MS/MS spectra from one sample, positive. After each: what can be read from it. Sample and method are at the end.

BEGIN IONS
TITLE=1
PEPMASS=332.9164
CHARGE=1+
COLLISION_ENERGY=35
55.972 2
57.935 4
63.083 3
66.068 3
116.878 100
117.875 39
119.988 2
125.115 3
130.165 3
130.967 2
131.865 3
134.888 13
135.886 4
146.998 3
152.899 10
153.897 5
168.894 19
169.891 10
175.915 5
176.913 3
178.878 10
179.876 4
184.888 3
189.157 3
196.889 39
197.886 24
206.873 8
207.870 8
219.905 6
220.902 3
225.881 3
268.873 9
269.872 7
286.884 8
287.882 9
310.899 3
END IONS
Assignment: Likely inorganic or metal-containing ion. Retention 13.0 min.

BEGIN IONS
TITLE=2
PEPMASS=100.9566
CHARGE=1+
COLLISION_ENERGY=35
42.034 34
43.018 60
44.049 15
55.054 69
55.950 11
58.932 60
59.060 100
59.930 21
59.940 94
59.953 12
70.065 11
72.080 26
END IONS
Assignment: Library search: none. Formula: undetermined. The spectrum may be mixed. Retention 13.0 min.

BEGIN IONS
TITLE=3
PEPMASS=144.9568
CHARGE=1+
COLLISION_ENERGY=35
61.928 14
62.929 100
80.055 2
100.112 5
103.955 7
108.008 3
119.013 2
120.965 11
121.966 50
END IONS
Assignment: Likely inorganic or metal-containing ion. Retention 13.0 min.

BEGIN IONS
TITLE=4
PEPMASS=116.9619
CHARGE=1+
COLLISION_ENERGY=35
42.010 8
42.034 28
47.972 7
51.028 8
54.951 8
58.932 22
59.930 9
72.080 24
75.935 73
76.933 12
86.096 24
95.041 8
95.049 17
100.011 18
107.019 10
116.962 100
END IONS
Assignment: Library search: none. Formula: undetermined. Retention 13.0 min.

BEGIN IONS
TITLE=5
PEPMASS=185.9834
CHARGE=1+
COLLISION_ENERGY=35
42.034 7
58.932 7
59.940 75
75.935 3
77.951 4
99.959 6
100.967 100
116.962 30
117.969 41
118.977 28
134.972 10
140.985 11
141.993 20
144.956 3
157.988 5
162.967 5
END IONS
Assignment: Likely inorganic or metal-containing ion. Retention 13.1 min.

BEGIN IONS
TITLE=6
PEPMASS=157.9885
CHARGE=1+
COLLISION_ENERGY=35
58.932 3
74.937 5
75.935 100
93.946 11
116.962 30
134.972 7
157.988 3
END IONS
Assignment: Likely inorganic or metal-containing ion. Retention 13.0 min.

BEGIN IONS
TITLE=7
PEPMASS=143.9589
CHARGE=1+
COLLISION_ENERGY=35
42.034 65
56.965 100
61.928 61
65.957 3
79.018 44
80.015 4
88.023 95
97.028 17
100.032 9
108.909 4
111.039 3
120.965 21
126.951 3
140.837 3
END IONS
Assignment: Likely inorganic or metal-containing ion. This scan alone may not settle the call. Retention 13.1 min.

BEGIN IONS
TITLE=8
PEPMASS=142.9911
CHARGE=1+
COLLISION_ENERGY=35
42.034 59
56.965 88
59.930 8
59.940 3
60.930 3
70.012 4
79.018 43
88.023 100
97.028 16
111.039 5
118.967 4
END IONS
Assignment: Likely inorganic or metal-containing ion. This scan alone may not settle the call. Retention 13.1 min.

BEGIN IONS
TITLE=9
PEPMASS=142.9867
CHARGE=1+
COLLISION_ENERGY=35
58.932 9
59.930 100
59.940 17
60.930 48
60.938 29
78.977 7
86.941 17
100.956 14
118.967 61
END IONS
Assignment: Likely inorganic or metal-containing ion. The spectrum may be mixed. Retention 13.0 min.

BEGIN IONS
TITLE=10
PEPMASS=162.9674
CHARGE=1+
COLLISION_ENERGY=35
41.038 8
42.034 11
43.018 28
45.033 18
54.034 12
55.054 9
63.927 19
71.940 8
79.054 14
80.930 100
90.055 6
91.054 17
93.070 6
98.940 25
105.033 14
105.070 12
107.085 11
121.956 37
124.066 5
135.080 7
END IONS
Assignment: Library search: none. Formula: undetermined. Retention 13.1 min.

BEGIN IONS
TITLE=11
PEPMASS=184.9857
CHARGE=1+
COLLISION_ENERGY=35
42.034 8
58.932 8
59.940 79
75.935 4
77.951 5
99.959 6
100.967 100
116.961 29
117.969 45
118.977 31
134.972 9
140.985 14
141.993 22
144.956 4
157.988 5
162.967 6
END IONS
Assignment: Likely inorganic or metal-containing ion. Retention 13.0 min.

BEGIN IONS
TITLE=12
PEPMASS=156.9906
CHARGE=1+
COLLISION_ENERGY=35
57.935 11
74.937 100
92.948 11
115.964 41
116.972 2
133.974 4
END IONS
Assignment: Likely inorganic or metal-containing ion. Retention 13.1 min.

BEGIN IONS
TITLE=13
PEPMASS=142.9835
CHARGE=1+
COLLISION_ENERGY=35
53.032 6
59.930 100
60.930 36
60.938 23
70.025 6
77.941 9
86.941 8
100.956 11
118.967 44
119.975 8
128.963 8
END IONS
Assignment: Likely inorganic or metal-containing ion. The spectrum may be mixed. Retention 13.0 min.

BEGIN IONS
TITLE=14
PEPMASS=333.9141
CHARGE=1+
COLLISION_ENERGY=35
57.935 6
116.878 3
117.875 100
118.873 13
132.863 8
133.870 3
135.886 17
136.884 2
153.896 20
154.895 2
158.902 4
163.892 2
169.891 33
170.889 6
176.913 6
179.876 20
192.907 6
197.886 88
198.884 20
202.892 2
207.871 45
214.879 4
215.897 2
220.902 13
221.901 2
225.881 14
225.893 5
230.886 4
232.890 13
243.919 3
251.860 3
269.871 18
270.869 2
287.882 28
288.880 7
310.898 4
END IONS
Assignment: Likely inorganic or metal-containing ion. Retention 13.1 min.

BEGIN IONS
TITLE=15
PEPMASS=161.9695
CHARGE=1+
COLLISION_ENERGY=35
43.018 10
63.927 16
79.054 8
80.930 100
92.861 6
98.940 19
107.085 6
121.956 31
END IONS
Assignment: Likely inorganic or metal-containing ion. Retention 13.0 min.

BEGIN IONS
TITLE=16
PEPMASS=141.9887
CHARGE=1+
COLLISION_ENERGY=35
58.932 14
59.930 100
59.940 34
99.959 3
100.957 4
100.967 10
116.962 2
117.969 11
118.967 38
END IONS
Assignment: Likely inorganic or metal-containing ion. The spectrum may be mixed. Retention 13.0 min.

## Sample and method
Source: Homo sapiens
MS platform: Thermo Orbitrap Fusion Lumos Tribrid
Material: bone marrow serum
Treatment: CD19 CAR T cell therapy
Time: day 28 after CAR T infusion
Method: reversed-phase positive
Clinical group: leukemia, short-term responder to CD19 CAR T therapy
Run details: sample source: Bone marrow serum
Project: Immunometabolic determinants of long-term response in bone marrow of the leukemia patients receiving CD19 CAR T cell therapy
